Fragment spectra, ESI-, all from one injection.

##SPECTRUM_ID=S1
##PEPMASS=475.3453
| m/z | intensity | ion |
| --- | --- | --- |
| 475.3453 | 1.00 | precursor |
| 163.0772 | 0.33 | C10H11O2- |
| 311.2610 | 0.07 |  |
| 150.0690 | 0.05 | C9H10O2-• |
| 391.0631 | 0.04 |  |
| 164.0813 | 0.01 |  |
| 392.0652 | 0.01 |  |
| 118.8377 | 0.01 |  |
Interpretation: Tentative composition C29H47O5-. A better scan would help confirm this. Elutes at 833 s. Energy setting: 30.

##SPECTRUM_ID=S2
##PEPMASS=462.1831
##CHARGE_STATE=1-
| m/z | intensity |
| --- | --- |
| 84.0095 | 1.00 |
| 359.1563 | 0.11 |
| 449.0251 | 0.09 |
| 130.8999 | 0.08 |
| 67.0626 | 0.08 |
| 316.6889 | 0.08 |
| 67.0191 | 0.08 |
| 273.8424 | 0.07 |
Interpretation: Formula candidates: C16H32NO14- 0.52; C27H29NO4P- 0.39. Assuming C16H32NO14-: main product ions: 359.1563 C13H27O11-, 84.0095 C3H2NO2-, 67.0191 C4H3O-. Elutes at 835 s. Energy setting: 30.

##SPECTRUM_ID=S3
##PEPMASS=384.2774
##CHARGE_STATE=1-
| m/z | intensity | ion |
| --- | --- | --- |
| 61.9886 | 1.00 |  |
| 84.0094 | 0.69 | C3H2NO2- |
| 300.2653 | 0.12 |  |
| 192.7876 | 0.08 |  |
| 70.8925 | 0.07 |  |
Interpretation: Tentative composition C21H38NO5-. A better scan would help confirm this. Elutes at 837 s. Energy setting: 30.

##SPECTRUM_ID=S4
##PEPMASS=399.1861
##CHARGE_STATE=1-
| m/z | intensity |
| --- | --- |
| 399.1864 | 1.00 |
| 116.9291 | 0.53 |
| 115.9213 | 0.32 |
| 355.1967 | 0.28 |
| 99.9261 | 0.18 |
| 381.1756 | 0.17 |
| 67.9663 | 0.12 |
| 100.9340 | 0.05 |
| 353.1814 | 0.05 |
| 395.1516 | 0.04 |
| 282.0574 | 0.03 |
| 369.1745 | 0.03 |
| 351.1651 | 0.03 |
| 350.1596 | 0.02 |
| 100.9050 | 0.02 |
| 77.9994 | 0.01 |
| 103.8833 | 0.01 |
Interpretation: Losses from the precursor: H2O to 381.1756, CO2 to 355.1967. Elutes at 837 s. Energy setting: 30.

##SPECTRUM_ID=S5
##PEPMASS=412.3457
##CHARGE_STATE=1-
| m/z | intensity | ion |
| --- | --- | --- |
| 412.3452 | 1.00 | precursor |
| 130.0879 | 0.84 | C6H12NO2- |
| 339.8899 | 0.04 |  |
| 77.9775 | 0.03 |  |
| 70.0632 | 0.03 |  |
| 404.9122 | 0.03 |  |
| 247.8884 | 0.03 |  |
Interpretation: C24H46NO4-; most likely C24H47NO4 as [M-H]-. No structure assigned. A better scan would help confirm this. Elutes at 837 s. Energy setting: 30.
Structure candidates for C24H47NO4 [M-H]-, most likely first: 0.11 CCCCCCCCCCCCCCCCC(O)C(=O)NC(CC(C)C)C(=O)O (in silico); 0.06 CCCCCCCCCCCCCCCCC(O)C(=O)NC(C(=O)O)C(C)CC (in silico); 0.83 other

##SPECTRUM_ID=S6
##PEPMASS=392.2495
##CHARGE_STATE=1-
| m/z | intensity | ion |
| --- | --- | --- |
| 392.2490 | 1.00 | precursor |
| 124.0078 | 0.66 | C2H6NO3S- |
| 166.0187 | 0.12 | C4H8NO4S- |
| 79.9576 | 0.03 |  |
| 214.2261 | 0.02 |  |
Interpretation: Tentative composition C19H38NO5S-. Elutes at 839 s. Energy setting: 30.

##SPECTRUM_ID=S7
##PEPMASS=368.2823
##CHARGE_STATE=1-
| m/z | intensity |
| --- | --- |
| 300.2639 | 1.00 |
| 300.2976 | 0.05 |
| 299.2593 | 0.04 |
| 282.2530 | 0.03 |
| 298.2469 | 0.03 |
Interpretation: Tentative composition C21H38NO4-. A better scan would help confirm this. Some main peaks are unassigned, so the spectrum may be mixed. Elutes at 840 s. Energy setting: 30.

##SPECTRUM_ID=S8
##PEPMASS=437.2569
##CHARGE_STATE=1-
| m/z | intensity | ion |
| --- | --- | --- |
| 437.2566 | 1.00 | precursor |
| 121.0301 | 0.45 | C7H5O2- |
| 155.1449 | 0.07 | C10H19O- |
| 391.2866 | 0.07 |  |
| 64.9348 | 0.02 |  |
| 152.9967 | 0.02 |  |
| 58.0155 | 0.02 |  |
| 194.2185 | 0.02 |  |
| 88.1018 | 0.02 |  |
| 418.6631 | 0.02 |  |
| 417.6650 | 0.02 |  |
Interpretation: Composition C24H37O7-; not identified further. A better scan would help confirm this. Elutes at 841 s. Energy setting: 30.

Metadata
Instrument: Thermo Scientific Q Exactive Plus
